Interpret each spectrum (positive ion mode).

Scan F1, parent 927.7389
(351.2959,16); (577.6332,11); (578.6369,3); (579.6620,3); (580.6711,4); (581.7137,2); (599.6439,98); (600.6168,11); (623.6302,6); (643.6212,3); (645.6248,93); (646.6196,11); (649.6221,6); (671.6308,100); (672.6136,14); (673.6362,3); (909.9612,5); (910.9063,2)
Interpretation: The ion is C59H100NaO6+. This scan alone may not settle the call. Elutes at 70.2 min.

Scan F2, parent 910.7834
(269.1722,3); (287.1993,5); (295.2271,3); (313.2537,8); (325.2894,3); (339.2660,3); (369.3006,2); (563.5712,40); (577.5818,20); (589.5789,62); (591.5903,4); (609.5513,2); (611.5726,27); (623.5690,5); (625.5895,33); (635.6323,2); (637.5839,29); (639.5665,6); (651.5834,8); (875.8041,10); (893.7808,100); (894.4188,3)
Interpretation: Tentative composition C58H104NO6+. Estimated probability 0.85. Elutes at 70.2 min.

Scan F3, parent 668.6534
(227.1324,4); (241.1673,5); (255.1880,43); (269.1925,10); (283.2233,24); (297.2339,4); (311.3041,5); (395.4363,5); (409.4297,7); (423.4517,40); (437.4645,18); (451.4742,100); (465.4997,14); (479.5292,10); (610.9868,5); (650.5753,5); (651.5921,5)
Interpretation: Tentative composition C42H86NO4+. This scan alone may not settle the call. Some main peaks are unassigned, so the spectrum may be mixed. Elutes at 70.2 min.

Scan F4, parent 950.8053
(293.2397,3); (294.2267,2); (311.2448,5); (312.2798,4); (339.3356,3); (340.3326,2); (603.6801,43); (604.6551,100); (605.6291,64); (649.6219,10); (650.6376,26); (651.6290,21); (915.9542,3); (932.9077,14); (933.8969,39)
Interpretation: Tentative composition C61H106NO6+. What was isolated is the M+2 isotope of that ion. Elutes at 70.2 min.

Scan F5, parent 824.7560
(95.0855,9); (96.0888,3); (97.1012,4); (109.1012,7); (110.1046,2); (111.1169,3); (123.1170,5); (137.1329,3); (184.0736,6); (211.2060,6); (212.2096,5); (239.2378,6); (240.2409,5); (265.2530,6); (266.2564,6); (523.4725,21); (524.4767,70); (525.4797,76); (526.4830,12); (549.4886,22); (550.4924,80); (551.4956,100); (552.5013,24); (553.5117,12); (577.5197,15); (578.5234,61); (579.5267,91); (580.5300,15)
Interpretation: Small ions: 109.1012 C8H13+, 95.0855 C7H11+. Elutes at 70.3 min.

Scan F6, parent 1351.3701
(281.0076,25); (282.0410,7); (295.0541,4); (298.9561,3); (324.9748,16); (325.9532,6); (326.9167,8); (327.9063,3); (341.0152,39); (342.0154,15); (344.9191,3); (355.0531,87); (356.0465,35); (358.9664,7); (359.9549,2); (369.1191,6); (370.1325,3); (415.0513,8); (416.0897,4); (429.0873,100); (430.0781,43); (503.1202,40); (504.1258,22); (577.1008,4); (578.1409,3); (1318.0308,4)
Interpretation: Reads as siloxane background ion. This scan alone may not settle the call. Estimated probability 0.93. Elutes at 70.4 min.

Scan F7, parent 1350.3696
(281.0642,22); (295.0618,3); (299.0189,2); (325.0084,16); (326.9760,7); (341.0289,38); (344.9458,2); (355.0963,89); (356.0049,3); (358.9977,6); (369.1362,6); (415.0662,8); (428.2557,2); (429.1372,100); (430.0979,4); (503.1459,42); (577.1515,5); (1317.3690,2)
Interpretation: Reads as siloxane background ion. This scan alone may not settle the call. Estimated probability 0.93. Elutes at 70.4 min.

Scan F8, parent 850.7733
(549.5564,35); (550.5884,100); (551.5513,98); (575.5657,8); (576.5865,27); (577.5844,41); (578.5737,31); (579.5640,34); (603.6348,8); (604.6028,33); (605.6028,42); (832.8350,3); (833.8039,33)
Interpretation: Tentative composition C53H102NO6+. What was isolated is the M+2 isotope of that ion. Elutes at 70.4 min.

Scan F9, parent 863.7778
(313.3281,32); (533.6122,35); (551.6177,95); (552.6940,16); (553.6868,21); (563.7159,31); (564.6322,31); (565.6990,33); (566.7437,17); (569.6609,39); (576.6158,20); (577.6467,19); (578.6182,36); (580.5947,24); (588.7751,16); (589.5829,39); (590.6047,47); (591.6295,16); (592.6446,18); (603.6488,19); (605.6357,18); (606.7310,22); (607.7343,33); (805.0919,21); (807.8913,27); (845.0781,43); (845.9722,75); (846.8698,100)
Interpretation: Tentative composition C53H103N2O6+. Another ion of the same compound would help confirm this. Elutes at 70.4 min.

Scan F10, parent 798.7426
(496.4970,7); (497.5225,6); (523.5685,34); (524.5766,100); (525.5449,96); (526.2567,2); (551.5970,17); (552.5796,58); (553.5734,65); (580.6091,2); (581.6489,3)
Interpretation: Tentative composition C49H98NO6+. What was isolated is the M+2 isotope of that ion. Elutes at 70.4 min.

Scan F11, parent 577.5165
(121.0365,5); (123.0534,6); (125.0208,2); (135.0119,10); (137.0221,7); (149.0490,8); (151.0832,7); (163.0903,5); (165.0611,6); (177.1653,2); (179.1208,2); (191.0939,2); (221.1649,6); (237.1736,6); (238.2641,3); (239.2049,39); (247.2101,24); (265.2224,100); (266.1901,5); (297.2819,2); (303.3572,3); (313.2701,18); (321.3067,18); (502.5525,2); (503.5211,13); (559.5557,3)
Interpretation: Tentative composition C37H69O4+. Some main peaks are unassigned, so the spectrum may be mixed. Elutes at 70.4 min.

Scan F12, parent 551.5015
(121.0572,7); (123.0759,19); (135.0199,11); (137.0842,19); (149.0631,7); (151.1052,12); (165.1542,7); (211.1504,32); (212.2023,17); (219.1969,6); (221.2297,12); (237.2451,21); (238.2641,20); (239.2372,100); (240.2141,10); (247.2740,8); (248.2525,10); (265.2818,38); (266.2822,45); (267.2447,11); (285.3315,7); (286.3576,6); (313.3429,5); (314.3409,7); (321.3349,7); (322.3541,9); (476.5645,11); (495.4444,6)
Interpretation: Tentative composition C35H67O4+. Elutes at 70.5 min.

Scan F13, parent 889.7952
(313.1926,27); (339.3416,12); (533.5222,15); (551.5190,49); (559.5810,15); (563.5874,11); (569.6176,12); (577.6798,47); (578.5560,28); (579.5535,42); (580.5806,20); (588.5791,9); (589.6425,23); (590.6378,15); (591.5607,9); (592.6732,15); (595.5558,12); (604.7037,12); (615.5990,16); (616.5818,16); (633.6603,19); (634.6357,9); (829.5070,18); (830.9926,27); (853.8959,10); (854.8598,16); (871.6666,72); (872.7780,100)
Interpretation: Tentative composition C55H105N2O6+. Another ion of the same compound would help confirm this. Elutes at 70.5 min.

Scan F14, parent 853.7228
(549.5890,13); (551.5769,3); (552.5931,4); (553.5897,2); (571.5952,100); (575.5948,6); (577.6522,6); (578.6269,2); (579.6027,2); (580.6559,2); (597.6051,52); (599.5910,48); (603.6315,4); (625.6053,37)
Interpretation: The ion is C53H98NaO6+. This scan alone may not settle the call. Elutes at 70.5 min.

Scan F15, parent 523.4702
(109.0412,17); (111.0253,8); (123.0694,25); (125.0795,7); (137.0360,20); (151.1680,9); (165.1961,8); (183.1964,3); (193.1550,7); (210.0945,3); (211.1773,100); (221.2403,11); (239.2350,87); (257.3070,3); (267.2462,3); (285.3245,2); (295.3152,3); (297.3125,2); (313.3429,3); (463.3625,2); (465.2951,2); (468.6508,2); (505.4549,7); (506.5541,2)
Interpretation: The ion is C33H63O4+. This scan alone may not settle the call. Elutes at 70.6 min.

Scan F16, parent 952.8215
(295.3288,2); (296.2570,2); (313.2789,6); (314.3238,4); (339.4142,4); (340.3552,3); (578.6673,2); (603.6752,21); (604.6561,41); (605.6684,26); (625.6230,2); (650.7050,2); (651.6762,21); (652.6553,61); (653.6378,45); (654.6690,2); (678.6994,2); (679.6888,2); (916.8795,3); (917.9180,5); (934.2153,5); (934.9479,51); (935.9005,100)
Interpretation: Tentative composition C61H108NO6+. What was isolated is the M+2 isotope of that ion. Elutes at 70.6 min.

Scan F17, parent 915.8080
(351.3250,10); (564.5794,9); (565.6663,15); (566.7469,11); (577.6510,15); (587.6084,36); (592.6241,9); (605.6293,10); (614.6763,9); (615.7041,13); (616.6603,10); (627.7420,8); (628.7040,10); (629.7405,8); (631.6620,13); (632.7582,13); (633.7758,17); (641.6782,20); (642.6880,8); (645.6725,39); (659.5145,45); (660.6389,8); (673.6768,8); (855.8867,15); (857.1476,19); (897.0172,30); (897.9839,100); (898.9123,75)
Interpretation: Tentative composition C57H107N2O6+. Another ion of the same compound would help confirm this. Elutes at 70.6 min.

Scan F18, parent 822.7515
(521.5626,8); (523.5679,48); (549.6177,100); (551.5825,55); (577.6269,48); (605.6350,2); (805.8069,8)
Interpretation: Tentative composition C51H100NO6+. This scan alone may not settle the call. Elutes at 70.6 min.

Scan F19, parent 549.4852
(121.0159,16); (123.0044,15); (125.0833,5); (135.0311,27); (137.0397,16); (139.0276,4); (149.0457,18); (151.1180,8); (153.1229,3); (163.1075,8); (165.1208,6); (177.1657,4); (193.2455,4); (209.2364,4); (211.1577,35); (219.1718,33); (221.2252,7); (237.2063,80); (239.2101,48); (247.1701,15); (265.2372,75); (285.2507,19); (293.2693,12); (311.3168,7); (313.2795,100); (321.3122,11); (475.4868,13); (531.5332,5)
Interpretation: Tentative composition C35H65O4+. This scan alone may not settle the call. Some main peaks are unassigned, so the spectrum may be mixed. Elutes at 70.6 min.

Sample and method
Organism: Homo sapiens
Instrument: LTQ Orbitrap Velos
Material: Calu-3 2B4 cells
Method: lipidomics, positive mode
Time: 12 hours
Treatment: MERS-CoV delta4b mutant infection
Title: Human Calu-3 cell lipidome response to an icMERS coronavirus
